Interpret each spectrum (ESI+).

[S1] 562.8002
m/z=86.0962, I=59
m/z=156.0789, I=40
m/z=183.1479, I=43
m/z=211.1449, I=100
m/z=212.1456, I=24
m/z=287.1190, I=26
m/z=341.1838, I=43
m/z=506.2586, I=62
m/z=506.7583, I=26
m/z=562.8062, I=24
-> Fragments with one fitting formula: 86.0962 C5H12N+. tR 177 s.

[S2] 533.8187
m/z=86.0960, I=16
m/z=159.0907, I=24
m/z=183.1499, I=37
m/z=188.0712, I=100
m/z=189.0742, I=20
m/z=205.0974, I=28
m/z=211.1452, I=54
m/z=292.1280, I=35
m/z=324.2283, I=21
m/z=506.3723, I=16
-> Fragments with one fitting formula: 86.0960 C5H12N+. tR 225 s.

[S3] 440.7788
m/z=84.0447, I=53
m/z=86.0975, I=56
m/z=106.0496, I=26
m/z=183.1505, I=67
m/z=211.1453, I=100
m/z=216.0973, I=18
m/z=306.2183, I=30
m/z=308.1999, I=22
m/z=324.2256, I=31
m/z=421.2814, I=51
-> Fragments with one fitting formula: 106.0496 C3H8NO3+, 86.0975 C5H12N+, 84.0447 C4H6NO+. tR 190 s.

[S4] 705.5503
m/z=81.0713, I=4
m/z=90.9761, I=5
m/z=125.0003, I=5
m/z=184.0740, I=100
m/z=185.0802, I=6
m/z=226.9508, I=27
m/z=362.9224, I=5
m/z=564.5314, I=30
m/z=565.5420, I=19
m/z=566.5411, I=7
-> Ion formula C38H78N2O7P+; adduct and structure open. This scan alone may not settle the call. (p = 0.92). tR 405 s.
Peaks:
  m/z 184.0740 C5H15NO4P+
  m/z 125.0003 C2H6O4P+

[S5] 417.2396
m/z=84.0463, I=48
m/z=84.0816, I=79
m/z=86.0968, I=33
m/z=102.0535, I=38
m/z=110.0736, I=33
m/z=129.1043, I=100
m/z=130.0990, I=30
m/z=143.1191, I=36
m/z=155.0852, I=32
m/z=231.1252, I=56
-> Fragments with one fitting formula: 143.1191 C7H15N2O+, 86.0968 C5H12N+, 84.0816 C5H10N+. tR 133 s.

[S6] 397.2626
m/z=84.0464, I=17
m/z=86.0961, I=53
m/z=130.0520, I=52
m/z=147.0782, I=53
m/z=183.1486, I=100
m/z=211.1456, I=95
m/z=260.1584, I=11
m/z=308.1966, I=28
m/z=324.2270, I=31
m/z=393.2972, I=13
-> Fragments with one fitting formula: 86.0961 C5H12N+. tR 196 s.

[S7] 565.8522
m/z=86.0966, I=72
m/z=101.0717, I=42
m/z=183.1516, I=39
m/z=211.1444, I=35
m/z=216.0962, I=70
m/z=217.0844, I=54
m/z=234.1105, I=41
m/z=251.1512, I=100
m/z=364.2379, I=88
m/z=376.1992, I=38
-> Fragments with one fitting formula: 101.0717 C4H9N2O+, 86.0966 C5H12N+. tR 189 s.

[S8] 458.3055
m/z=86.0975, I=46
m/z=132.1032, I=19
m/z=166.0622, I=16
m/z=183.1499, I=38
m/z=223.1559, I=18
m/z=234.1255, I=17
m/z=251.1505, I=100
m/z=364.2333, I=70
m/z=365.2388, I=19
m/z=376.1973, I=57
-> Fragments with one fitting formula: 132.1032 C6H14NO2+, 86.0975 C5H12N+. tR 202 s.

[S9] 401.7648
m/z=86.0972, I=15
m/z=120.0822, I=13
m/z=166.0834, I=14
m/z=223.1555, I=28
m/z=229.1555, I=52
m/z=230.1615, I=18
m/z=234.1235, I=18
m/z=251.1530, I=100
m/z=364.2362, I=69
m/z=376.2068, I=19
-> Fragments with one fitting formula: 120.0822 C8H10N+, 86.0972 C5H12N+. tR 184 s.

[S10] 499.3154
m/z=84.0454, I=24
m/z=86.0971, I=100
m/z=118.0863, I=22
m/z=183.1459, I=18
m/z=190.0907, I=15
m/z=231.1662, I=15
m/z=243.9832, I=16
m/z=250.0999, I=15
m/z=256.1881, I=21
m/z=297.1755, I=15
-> Fragments with one fitting formula: 118.0863 C5H12NO2+, 86.0971 C5H12N+, 84.0454 C4H6NO+. tR 179 s.

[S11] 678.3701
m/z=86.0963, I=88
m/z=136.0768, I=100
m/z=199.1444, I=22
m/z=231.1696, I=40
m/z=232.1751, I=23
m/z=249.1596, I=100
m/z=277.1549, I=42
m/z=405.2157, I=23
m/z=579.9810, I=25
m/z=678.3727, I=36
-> Fragments with one fitting formula: 136.0768 C8H10NO+, 86.0963 C5H12N+. tR 206 s.

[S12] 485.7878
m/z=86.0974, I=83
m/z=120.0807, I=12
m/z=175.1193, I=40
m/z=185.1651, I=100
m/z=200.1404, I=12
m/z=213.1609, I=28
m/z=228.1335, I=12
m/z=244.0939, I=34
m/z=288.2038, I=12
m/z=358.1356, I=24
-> Fragments with one fitting formula: 120.0807 C8H10N+, 86.0974 C5H12N+. tR 147 s.

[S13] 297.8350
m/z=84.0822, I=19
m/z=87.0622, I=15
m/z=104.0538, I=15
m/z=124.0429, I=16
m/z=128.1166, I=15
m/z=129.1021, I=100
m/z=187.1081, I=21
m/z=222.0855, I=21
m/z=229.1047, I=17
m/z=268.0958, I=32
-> No annotation. tR 110 s.

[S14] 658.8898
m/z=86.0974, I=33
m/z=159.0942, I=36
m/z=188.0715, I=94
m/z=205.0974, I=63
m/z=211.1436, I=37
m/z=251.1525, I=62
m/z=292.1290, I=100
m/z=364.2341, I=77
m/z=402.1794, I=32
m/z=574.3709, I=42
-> Fragments with one fitting formula: 86.0974 C5H12N+. tR 215 s.

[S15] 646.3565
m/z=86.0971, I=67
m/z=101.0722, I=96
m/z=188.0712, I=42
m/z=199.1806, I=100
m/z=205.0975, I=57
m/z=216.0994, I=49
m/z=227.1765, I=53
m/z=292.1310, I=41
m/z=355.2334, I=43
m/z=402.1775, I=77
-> Best ion formula, uncertain: C31H48N7O8+. (p = 0.54). tR 161 s.
Possible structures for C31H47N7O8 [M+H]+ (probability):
  12% CCC(C)C(NC(=O)C(CCN)NC(=O)C(N)CC(=O)O)C(=O)NC(C(=O)NC(Cc1c[nH]c2ccccc12)C(=O)O)C(C)CC (in silico)
  88% other
Peaks:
  m/z 402.1775 C19H24N5O5+
  m/z 227.1765 C12H23N2O2+
  m/z 205.0975 C11H13N2O2+
  m/z 199.1806 C11H23N2O+
  m/z 188.0712 C11H10NO2+
  m/z 101.0722 C4H9N2O+
  m/z 86.0971 C5H12N+

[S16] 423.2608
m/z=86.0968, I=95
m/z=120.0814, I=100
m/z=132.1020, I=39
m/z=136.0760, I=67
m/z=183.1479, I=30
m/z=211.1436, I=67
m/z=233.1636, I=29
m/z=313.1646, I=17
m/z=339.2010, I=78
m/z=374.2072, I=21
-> Best ion formula, uncertain: C21H35N4O5+. (p = 0.52). tR 184 s.
Peaks:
  m/z 374.2072 C20H28N3O4+ (CH7NO lost)
  m/z 313.1646 C14H23N3O5+•
  m/z 136.0760 C8H10NO+
  m/z 132.1020 C6H14NO2+
  m/z 120.0814 C8H10N+
  m/z 86.0968 C5H12N+

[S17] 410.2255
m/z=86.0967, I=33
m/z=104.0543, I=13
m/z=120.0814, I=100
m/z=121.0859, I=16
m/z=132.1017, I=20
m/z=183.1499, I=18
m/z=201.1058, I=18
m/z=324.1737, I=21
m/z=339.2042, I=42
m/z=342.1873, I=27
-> Fragments with one fitting formula: 120.0814 C8H10N+, 86.0967 C5H12N+. tR 193 s.

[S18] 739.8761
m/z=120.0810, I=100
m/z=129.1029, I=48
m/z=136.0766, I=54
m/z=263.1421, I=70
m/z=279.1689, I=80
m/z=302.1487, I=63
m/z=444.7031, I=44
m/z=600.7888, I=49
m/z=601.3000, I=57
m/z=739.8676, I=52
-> Fragments with one fitting formula: 136.0766 C8H10NO+, 120.0810 C8H10N+. tR 177 s.

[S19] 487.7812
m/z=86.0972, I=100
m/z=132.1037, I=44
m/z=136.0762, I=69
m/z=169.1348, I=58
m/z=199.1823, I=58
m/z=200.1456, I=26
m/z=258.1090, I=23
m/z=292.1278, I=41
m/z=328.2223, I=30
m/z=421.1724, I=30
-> Fragments with one fitting formula: 169.1348 C9H17N2O+, 86.0972 C5H12N+. tR 175 s.

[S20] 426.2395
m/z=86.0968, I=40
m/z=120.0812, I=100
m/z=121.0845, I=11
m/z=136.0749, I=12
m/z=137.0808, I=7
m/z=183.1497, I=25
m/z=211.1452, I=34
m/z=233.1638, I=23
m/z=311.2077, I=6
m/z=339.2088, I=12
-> Ion C24H32N3O4+, likely [M+H]+ of C24H31N3O4; structure open. (p = 0.80). tR 184 s.
Possible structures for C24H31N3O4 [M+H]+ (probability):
  21% Leu-Phe-Phe, CC(C)CC(N)C(=O)NC(Cc1ccccc1)C(=O)NC(Cc1ccccc1)C(=O)O
  19% Phe-Leu-Phe, CC(C)CC(NC(=O)C(N)Cc1ccccc1)C(=O)NC(Cc1ccccc1)C(=O)O
  5% Ile-Phe-Phe, CCC(C)C(N)C(=O)NC(Cc1ccccc1)C(=O)NC(Cc1ccccc1)C(=O)O
  4% Phe-Ile-Phe, CCC(C)C(NC(=O)C(N)Cc1ccccc1)C(=O)NC(Cc1ccccc1)C(=O)O
  4% Phe-Phe-Leu, CC(C)CC(NC(=O)C(Cc1ccccc1)NC(=O)C(N)Cc1ccccc1)C(=O)O
  47% other
Peaks:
  m/z 339.2088 C21H27N2O2+ (C3H5NO2 lost)
  m/z 211.1452 C11H19N2O2+
  m/z 183.1497 C10H19N2O+
  m/z 137.0808 C5H13O4+
  m/z 120.0812 C8H10N+
  m/z 86.0968 C5H12N+

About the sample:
Sample origin: Prevotella nigrescens
Instrument: maXis
Preparation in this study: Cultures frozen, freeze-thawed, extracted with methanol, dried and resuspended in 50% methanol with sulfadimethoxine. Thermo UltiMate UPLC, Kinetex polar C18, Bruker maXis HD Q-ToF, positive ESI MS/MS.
Material: bacterial culture
Strain: Prevotella nigrescens CC14M
Method: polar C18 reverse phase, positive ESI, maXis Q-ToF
Extract: methanol
Time: 72 h anaerobic incubation
Medium: fecal culture medium with bile salts
Title: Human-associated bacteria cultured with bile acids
